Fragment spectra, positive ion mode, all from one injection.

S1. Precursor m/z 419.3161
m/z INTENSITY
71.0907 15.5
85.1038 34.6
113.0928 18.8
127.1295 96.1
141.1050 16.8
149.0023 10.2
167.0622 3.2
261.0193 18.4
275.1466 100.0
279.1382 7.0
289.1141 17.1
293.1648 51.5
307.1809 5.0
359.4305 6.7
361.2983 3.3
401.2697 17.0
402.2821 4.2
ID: Ion formula probably C26H43O4+. This scan alone may not settle the call. Some main peaks are unassigned, so the spectrum may be mixed. Elutes at 783 s.

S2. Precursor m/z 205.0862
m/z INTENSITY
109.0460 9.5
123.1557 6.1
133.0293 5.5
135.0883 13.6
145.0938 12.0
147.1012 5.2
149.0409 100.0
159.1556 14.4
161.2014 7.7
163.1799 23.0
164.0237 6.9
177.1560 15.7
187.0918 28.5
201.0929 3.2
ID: Ion formula probably C12H13O3+. This scan alone may not settle the call. Some main peaks are unassigned, so the spectrum may be mixed. Elutes at 793 s.

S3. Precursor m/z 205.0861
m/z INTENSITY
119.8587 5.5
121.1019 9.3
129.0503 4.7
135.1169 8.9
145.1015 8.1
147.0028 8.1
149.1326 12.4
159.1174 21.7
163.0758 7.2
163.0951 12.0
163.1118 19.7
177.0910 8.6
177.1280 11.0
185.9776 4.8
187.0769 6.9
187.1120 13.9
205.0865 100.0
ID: Ion formula probably C12H13O3+. This scan alone may not settle the call. Elutes at 741 s.

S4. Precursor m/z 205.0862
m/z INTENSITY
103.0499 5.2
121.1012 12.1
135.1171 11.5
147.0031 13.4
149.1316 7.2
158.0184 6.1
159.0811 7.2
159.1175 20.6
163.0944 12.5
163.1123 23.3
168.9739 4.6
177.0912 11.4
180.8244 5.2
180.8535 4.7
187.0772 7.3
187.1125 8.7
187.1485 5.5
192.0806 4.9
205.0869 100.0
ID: Ion formula probably C12H13O3+. Elutes at 793 s.

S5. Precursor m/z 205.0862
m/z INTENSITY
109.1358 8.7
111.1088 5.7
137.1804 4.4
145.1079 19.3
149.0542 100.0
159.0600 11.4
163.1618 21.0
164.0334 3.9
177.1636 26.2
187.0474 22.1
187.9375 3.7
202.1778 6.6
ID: Ion formula probably C12H13O3+. This scan alone may not settle the call. Some main peaks are unassigned, so the spectrum may be mixed. Elutes at 754 s.

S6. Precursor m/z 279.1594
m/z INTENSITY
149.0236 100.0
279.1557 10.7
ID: Ion C16H23O4+, likely [M+H]+ of C16H22O4; structure open. Class: Benzene and substituted derivatives. Elutes at 771 s.
Possible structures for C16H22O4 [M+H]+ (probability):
  Dibutyl phthalate, CCCCOC(=O)c1ccccc1C(=O)OCCCC 30%
  Octyl hydrogen phthalate, CCCCCCCCOC(=O)c1ccccc1C(=O)O 7%
  Diisobutyl phthalate, CC(C)COC(=O)c1ccccc1C(=O)OCC(C)C 7%
  something else 56%
Peak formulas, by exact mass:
  149.0236: C8H5O3+

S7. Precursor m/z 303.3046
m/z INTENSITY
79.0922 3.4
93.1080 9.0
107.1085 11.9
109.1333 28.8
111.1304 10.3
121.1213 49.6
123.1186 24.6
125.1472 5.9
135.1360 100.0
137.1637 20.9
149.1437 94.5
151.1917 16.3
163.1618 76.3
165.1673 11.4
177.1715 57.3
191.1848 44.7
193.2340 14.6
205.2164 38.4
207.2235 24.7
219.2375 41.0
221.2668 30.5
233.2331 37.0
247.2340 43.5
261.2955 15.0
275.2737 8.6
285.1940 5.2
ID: Ion formula C22H39+; adduct and structure open. This scan alone may not settle the call. Some main peaks are unassigned, so the spectrum may be mixed. Elutes at 826 s.

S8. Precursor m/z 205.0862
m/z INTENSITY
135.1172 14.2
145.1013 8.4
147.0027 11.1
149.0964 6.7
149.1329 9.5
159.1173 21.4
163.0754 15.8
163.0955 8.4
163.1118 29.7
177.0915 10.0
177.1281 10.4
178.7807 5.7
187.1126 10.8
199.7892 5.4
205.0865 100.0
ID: Ion formula probably C12H13O3+. This scan alone may not settle the call. Elutes at 761 s.

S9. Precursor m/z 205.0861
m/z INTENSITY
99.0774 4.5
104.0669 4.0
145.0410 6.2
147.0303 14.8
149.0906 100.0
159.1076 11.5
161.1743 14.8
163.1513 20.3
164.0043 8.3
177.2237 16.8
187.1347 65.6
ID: Ion formula probably C12H13O3+. This scan alone may not settle the call. Some main peaks are unassigned, so the spectrum may be mixed. Elutes at 803 s.

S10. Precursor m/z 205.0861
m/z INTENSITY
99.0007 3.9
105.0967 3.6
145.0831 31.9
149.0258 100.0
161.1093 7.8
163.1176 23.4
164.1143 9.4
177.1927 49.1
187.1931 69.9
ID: Ion formula probably C12H13O3+. This scan alone may not settle the call. Some main peaks are unassigned, so the spectrum may be mixed. Elutes at 742 s.

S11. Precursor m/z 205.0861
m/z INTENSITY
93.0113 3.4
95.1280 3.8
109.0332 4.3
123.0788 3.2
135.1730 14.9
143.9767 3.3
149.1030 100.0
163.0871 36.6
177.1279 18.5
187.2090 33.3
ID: Ion formula probably C12H13O3+. This scan alone may not settle the call. Some main peaks are unassigned, so the spectrum may be mixed. Elutes at 776 s.

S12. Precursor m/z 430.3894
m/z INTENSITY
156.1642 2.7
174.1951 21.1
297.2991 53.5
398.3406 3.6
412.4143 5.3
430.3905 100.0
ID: Ion formula C25H52NO4+; adduct and structure open. This scan alone may not settle the call. Elutes at 740 s.

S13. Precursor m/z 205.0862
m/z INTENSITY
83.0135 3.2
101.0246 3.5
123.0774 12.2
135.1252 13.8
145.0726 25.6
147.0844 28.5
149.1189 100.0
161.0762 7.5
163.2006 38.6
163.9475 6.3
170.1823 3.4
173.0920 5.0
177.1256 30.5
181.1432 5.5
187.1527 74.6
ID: Ion formula probably C12H13O3+. This scan alone may not settle the call. Some main peaks are unassigned, so the spectrum may be mixed. Elutes at 762 s.

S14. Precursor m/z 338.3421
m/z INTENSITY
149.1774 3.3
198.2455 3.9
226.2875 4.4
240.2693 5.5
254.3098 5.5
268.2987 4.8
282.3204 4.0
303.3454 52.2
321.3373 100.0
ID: Ion formula probably C22H44NO+. This scan alone may not settle the call. Elutes at 819 s.

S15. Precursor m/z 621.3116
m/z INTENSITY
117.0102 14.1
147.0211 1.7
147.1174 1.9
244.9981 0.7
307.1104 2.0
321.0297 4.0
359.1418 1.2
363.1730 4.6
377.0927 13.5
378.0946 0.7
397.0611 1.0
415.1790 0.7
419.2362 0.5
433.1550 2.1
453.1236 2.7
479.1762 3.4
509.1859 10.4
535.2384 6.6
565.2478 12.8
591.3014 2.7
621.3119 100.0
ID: Ion C33H51O7P2+, likely [M+H]+ of C33H50O7P2; structure open. This scan alone may not settle the call. Elutes at 766 s.
Possible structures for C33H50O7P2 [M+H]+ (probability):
  CC(C)(C)c1ccc(OP2OCC3(CO2)COP(=O)(Oc2ccc(C(C)(C)C)cc2C(C)(C)C)OC3)c(C(C)(C)C)c1 29%
  CC(C)(C)c1ccc(OP2(=O)OCC3(CO2)COP(=O)(c2ccc(C(C)(C)C)cc2C(C)(C)C)OC3)c(C(C)(C)C)c1 (in silico) 3%
  something else 68%
Peak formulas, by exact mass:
  621.3119: C33H51O7P2+ precursor
  591.3014: C32H49O6P2+ (loss of CH2O)
  565.2478: C29H43O7P2+ (loss of C4H8)
  535.2384: C28H41O6P2+ (loss of C5H10O)
  509.1859: C25H35O7P2+
  479.1762: C24H33O6P2+
  453.1236: C21H27O7P2+
  433.1550: C19H31O7P2+
  415.1790: C20H33O5P2+
  397.0611: C17H19O7P2+
  377.0927: C15H23O7P2+
  363.1730: C20H28O4P+
  359.1418: C20H24O4P+
  321.0297: C11H15O7P2+
  307.1104: C16H20O4P+
  244.9981: C5H11O7P2+
  147.1174: C11H15+
  147.0211: C5H8O3P+

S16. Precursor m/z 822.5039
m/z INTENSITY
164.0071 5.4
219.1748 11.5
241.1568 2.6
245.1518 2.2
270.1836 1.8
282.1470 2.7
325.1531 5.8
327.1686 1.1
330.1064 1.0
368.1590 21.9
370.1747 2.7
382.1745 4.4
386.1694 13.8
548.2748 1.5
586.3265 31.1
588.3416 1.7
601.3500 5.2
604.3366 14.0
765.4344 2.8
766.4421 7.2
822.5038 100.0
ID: Ion C48H69N3NaO7+, likely [M+Na]+ of C48H69N3O7; structure open. Elutes at 811 s.
Possible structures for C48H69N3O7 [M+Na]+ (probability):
  CC(C)(C)c1cc(Cn2c(=O)n(Cc3cc(C(C)(C)C)c(O)c(C(C)(C)C)c3)c(=O)n(Cc3cc(C(C)(C)C)c(O)c(C(C)(C)CO)c3)c2=O)cc(C(C)(C)C)c1O (in silico) 7%
  CC(C)(C)c1cc(Cn2c(=O)n(Cc3cc(C(C)(C)C)c(O)c(C(C)(C)C)c3)c(=O)n(C(O)c3cc(C(C)(C)C)c(O)c(C(C)(C)C)c3)c2=O)cc(C(C)(C)C)c1O (in silico) 4%
  CC(C)(C)c1cc(Cn2c(=O)n(Cc3cc(C(C)(C)C)c(O)c(C(C)(C)C)c3)c(=O)n(Cc3cc(C(C)(C)C)c(O)c(C(C)(C)C)c3O)c2=O)cc(C(C)(C)C)c1O (in silico) 4%
  something else 85%
Peak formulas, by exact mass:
  822.5038: C48H69N3NaO7+ precursor
  766.4421: C44H61N3NaO7+ (loss of C4H8)
  604.3366: C33H47N3NaO6+
  601.3500: C36H50NaO6+
  588.3416: C33H47N3NaO5+
  386.1694: C18H25N3NaO5+
  382.1745: C19H25N3NaO4+
  370.1747: C18H25N3NaO4+
  368.1590: C18H23N3NaO4+
  325.1531: C17H22N2NaO3+
  282.1470: C16H21NNaO2+
  270.1836: C16H25NNaO+
  245.1518: C14H22NaO2+
  241.1568: C15H22NaO+
  219.1748: C15H23O+
  164.0071: C4H3N3NaO3+

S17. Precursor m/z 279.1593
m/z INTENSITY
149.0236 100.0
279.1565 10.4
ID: Tentatively Dibutyl phthalate, CCCCOC(=O)c1ccccc1C(=O)OCCCC or a related isomer (C16H22O4, [M+H]+). Class: Benzene and substituted derivatives. Elutes at 784 s.
Possible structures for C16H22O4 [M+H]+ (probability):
  Dibutyl phthalate, CCCCOC(=O)c1ccccc1C(=O)OCCCC 52%
  Diisobutyl phthalate, CC(C)COC(=O)c1ccccc1C(=O)OCC(C)C 7%
  MEHP, CCCCC(CC)COC(=O)c1ccccc1C(=O)O 5%
  something else 36%
Peak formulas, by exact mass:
  279.1565: C16H23O4+ precursor
  149.0236: C8H5O3+

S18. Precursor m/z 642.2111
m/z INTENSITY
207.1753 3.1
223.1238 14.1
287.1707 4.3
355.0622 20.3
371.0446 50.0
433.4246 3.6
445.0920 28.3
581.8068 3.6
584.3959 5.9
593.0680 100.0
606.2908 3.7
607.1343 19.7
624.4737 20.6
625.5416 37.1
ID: Likely siloxane background ion. This scan alone may not settle the call. Elutes at 788 s.

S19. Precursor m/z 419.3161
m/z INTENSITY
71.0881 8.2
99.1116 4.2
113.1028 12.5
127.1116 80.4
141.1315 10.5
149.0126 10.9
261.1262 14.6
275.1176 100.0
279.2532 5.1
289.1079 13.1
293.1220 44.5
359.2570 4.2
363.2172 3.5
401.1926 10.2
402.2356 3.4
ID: Ion formula probably C26H43O4+. Some main peaks are unassigned, so the spectrum may be mixed. Elutes at 799 s.

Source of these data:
Acquired on: LTQ Velos ETD
Study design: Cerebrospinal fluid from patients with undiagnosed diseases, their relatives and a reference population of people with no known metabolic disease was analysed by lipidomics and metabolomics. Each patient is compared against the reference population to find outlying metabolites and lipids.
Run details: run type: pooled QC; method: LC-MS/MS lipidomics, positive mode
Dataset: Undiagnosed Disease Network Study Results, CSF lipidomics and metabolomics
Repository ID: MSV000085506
